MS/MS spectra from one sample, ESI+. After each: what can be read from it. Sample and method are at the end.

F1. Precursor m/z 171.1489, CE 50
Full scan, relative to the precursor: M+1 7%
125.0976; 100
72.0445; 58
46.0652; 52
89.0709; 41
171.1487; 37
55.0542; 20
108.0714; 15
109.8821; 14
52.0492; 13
C9H19N2O+; most likely C9H18N2O as [M+H]+. No structure assigned. (p = 0.98). Elutes at 302 s.
Peak assignments: 46.0652 C2H8N+; 55.0542 C4H7+; 72.0445 C3H6NO+; 89.0709 C3H9N2O+; 171.1487 C9H19N2O+ precursor
Ranked candidates for C9H18N2O [M+H]+: 3-Cyclohexyl-1,1-dimethylurea, CN(C)C(=O)NC1CCCCC1, p=34%; something else, p=66%

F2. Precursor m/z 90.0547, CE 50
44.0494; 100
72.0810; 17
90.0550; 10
Tentatively Alanine, CC(N)C(=O)O (C3H7NO2, [M+H]+). (p = 0.51). Elutes at 302 s.
Peak assignments: 44.0494 C2H6N+; 90.0550 C3H8NO2+ precursor
Ranked candidates for C3H7NO2 [M+H]+: Alanine, CC(N)C(=O)O, p=51%; Sarcosine, CNCC(=O)O, p=13%; something else, p=36%

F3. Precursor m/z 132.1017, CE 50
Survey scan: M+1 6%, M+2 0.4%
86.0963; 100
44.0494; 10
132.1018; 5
[M+H]+ of C6H13NO2; probably Leucine, CC(C)CC(N)C(=O)O or a near isomer. (p = 0.82). Elutes at 302 s.
Peak assignments: 44.0494 C2H6N+; 86.0963 C5H12N+; 132.1018 C6H14NO2+ precursor
Ranked candidates for C6H13NO2 [M+H]+: Leucine, CC(C)CC(N)C(=O)O, p=82%; something else, p=18%

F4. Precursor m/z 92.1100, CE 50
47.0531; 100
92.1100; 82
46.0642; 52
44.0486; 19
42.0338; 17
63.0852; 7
Precursor loses C2H7N to 47.0531. Elutes at 302 s.

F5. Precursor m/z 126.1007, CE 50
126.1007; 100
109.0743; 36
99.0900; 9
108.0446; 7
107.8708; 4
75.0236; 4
Precursor loses NH3 to 109.0743, HCN to 99.0900. Elutes at 303 s.

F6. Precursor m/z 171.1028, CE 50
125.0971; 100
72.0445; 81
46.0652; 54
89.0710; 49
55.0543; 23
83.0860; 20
Precursor loses CH2O2 to 125.0971. By mass alone: 55.0543 C4H7+, 46.0652 C2H8N+. The spectrum may be mixed. Elutes at 303 s.

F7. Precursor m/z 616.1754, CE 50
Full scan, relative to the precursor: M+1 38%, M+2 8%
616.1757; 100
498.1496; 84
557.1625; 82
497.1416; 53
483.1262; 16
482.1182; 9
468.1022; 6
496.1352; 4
Tentative formulas, best first: C24H36NNaO14P+ (100% of fragment height). Elutes at 303 s.

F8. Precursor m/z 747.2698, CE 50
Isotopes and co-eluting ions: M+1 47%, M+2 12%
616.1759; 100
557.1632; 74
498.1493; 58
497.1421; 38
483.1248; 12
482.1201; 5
Not annotated. Elutes at 303 s.

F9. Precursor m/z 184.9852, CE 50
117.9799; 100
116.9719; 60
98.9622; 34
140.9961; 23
Reads as inorganic or metal-containing ion. (p = 0.65). Elutes at 303 s.

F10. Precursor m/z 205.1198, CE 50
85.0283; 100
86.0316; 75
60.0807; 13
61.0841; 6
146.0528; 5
By mass alone: 85.0283 C4H5O2+, 60.0807 C3H10N+. The spectrum may be mixed. Elutes at 304 s.

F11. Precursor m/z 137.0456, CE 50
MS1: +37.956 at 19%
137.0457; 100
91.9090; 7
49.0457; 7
Ion formula probably C5H5N4O+. This scan alone may not settle the call. Elutes at 304 s.

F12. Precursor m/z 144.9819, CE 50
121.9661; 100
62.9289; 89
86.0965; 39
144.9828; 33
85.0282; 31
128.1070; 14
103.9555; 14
Reads as inorganic or metal-containing ion. (p = 0.80). Elutes at 304 s.

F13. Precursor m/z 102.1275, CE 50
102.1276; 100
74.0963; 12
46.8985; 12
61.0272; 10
Tentatively Triethylamine, CCN(CC)CC (C6H15N, [M+H]+). Elutes at 304 s.

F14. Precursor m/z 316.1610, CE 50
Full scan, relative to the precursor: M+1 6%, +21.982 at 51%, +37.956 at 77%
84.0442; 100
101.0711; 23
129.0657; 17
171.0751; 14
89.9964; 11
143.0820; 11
[M+H]+ of C12H21N5O5; probably N2-Acetyl-glutaminyl-glutamamide, CC(=O)NC(CCC(N)=O)C(=O)NC(CCC(N)=O)C(N)=O or a near isomer. (p = 0.76). Elutes at 304 s.
Peak assignments: 84.0442 C4H6NO+; 101.0711 C4H9N2O+; 129.0657 C5H9N2O2+; 143.0820 C6H11N2O2+; 171.0751 C5H9N5O2+•
Ranked candidates for C12H21N5O5 [M+H]+: N2-Acetyl-glutaminyl-glutamamide, CC(=O)NC(CCC(N)=O)C(=O)NC(CCC(N)=O)C(N)=O, p=76%; something else, p=24%

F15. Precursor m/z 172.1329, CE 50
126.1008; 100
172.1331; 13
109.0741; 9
Ion formula C9H18NO2+; adduct and structure open. This scan alone may not settle the call. Some main peaks are unassigned, so the spectrum may be mixed. The spectrum may be mixed. Elutes at 304 s.

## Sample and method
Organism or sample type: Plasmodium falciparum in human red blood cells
Mass spectrometer: Thermo Orbitrap Exploris 240
Material: red blood cells
Strain: PfD7-GFP
Health: infected
Treatment: vehicle (DMSO)
Time: 8 h
This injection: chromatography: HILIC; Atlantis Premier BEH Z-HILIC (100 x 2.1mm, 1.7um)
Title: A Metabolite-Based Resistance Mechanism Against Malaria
